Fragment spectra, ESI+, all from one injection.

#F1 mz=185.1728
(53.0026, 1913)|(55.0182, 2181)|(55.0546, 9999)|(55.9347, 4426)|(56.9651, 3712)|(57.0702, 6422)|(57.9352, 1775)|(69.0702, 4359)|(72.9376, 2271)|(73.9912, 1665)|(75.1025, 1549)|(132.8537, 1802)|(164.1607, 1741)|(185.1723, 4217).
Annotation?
Composition C11H22NO+; not identified further. What was isolated is the M+1 isotope of that ion. (p = 0.92). RT 2.7 min.

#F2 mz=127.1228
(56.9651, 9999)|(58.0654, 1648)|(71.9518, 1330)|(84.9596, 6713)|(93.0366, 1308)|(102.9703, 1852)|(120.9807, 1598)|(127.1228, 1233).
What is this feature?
Best ion formula, uncertain: C7H15N2+. The call may need more than this one scan. Much of the strong signal is not assigned to this ion. RT 2.7 min.

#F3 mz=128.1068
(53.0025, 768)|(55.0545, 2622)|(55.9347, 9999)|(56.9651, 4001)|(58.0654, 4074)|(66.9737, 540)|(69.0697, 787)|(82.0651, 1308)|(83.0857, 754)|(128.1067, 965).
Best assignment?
Best ion formula, uncertain: C7H14NO+. Much of the strong signal is not assigned to this ion. RT 2.7 min.

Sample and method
Sample origin: Homo sapiens
Instrument: Q Exactive
Material: plasma
Clinical group: first episode psychosis
Data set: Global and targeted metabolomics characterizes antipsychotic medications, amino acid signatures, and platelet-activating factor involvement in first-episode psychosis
